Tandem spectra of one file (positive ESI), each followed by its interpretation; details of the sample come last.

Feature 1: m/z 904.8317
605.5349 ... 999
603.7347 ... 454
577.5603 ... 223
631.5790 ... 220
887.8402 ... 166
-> Composition C57H110NO6+; not identified further. A better scan would help confirm this. It comes off at 28.7 min.

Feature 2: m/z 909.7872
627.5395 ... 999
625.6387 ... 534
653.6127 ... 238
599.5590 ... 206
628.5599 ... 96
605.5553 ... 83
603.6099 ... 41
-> Composition C57H106NaO6+; not identified further. A better scan would help confirm this. It comes off at 28.7 min.

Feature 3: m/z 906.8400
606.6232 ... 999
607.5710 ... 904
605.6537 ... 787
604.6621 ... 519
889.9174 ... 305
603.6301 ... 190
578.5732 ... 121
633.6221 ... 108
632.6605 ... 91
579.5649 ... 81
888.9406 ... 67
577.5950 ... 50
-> Best ion formula, uncertain: C57H110NO6+. The selected precursor is its M+2 isotope peak. It comes off at 28.8 min.

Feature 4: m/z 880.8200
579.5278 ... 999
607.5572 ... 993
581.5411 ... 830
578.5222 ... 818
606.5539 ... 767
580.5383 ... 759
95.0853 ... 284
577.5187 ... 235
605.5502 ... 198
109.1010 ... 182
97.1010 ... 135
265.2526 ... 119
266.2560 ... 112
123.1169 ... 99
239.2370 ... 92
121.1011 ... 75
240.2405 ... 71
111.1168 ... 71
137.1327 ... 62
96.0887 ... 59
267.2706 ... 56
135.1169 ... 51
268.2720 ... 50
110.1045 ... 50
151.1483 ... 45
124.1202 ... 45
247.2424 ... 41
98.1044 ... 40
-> Composition C55H108NO6+; not identified further. The selected precursor is its M+2 isotope peak. It comes off at 28.8 min.

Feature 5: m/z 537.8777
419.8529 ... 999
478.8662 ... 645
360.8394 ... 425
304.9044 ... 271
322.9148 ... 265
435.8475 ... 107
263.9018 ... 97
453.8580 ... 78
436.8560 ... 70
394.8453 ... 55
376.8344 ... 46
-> Likely inorganic or metal-containing ion. It comes off at 28.8 min.

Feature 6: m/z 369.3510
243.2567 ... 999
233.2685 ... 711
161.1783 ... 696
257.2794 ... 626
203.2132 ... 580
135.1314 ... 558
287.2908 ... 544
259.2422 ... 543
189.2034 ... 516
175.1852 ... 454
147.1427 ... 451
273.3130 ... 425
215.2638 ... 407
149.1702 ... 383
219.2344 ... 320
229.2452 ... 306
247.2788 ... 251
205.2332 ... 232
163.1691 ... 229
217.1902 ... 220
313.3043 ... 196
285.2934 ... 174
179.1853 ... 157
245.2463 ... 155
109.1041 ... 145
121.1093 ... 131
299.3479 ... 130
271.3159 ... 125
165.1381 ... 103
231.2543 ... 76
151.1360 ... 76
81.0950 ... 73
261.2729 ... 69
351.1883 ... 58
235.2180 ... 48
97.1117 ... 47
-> Best ion formula, uncertain: C27H45+. A better scan would help confirm this. Some main peaks are unassigned, so the spectrum may be mixed. It comes off at 28.9 min.

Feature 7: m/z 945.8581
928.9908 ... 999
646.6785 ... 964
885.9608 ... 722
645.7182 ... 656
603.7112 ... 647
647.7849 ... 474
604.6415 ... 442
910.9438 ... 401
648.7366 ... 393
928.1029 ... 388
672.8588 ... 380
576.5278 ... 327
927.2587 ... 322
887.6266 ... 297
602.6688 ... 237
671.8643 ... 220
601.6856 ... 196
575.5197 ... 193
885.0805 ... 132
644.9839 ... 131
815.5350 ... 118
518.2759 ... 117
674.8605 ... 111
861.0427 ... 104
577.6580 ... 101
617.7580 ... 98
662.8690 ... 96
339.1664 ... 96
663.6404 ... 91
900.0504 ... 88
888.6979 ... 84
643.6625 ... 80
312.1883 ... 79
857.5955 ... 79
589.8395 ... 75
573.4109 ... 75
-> Best ion formula, uncertain: C59H113N2O6+. This ion alone may not settle the call. It comes off at 28.9 min.

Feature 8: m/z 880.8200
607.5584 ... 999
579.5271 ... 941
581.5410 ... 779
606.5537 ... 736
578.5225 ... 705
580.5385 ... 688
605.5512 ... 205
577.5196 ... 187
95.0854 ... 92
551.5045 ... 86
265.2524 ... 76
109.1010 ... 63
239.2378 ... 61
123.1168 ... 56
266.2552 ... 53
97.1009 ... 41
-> Composition C55H108NO6+; not identified further. The selected precursor is its M+2 isotope peak. It comes off at 28.9 min.

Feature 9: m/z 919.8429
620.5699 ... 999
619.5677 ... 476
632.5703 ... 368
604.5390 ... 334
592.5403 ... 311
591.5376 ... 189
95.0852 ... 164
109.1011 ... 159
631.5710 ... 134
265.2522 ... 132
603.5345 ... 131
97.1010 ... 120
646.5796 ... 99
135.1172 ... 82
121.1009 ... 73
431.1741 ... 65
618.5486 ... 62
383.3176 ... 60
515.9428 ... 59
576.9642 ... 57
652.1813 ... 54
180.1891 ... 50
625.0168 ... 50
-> Best ion formula, uncertain: C57H111N2O6+. This ion alone may not settle the call. It comes off at 28.9 min.
Annotated peaks: m/z 646.5796 C41H76NO4+; m/z 619.5677 C40H75O4+; m/z 618.5486 C39H72NO4+; m/z 603.5345 C39H71O4+; m/z 591.5376 C38H71O4+; m/z 265.2522 C18H33O+; m/z 135.1172 C10H15+; m/z 121.1009 C9H13+; m/z 109.1011 C8H13+; m/z 97.1010 C7H13+; m/z 95.0852 C7H11+

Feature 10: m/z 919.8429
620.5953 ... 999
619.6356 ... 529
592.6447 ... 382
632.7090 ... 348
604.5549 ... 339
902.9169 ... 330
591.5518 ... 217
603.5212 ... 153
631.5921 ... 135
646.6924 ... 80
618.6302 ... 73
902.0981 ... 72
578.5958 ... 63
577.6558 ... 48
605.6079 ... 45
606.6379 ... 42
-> Best ion formula, uncertain: C57H111N2O6+. This ion alone may not settle the call. It comes off at 28.9 min.
Annotated peaks: m/z 632.7090 C44H90N+; m/z 631.5921 C41H77NO3+•; m/z 620.5953 C40H78NO3+; m/z 604.5549 C38H72N2O3+•; m/z 603.5212 C38H69NO4+•

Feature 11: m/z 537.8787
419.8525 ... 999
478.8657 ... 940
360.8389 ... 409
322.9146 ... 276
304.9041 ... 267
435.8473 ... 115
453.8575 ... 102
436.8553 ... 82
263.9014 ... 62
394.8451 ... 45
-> Likely inorganic or metal-containing ion. It comes off at 29.0 min.

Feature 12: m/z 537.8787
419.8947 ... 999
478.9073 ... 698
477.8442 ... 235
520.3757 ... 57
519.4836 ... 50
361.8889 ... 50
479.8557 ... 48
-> Likely inorganic or metal-containing ion. It comes off at 29.0 min.

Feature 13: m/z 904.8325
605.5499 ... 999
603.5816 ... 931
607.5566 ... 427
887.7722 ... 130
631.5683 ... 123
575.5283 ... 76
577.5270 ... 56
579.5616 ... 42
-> Best ion formula, uncertain: C57H110NO6+. It comes off at 29.0 min.

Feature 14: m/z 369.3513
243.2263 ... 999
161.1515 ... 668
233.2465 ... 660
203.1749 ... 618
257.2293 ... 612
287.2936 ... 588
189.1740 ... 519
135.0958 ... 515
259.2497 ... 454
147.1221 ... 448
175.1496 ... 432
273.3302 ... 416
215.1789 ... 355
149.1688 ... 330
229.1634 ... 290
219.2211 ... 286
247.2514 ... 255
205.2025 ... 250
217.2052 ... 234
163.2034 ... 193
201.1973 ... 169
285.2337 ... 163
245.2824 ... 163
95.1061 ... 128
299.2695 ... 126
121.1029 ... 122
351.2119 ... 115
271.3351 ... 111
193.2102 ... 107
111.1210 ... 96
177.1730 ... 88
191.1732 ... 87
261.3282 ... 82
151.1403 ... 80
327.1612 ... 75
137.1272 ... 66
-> Composition C27H45+; not identified further. A better scan would help confirm this. Some main peaks are unassigned, so the spectrum may be mixed. It comes off at 29.0 min.

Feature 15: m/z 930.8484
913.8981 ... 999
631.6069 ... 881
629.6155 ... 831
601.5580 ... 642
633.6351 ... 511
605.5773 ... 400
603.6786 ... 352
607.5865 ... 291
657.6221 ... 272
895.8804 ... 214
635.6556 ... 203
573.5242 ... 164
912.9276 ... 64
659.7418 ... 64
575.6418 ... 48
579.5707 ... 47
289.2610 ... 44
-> Best ion formula, uncertain: C59H112NO6+. It comes off at 29.0 min.

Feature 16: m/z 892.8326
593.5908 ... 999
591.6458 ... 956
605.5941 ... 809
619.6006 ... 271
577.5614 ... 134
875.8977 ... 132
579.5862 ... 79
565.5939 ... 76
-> Best ion formula, uncertain: C56H110NO6+. A better scan would help confirm this. It comes off at 29.1 min.

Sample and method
MS platform: LTQ Velos ETD
Preparation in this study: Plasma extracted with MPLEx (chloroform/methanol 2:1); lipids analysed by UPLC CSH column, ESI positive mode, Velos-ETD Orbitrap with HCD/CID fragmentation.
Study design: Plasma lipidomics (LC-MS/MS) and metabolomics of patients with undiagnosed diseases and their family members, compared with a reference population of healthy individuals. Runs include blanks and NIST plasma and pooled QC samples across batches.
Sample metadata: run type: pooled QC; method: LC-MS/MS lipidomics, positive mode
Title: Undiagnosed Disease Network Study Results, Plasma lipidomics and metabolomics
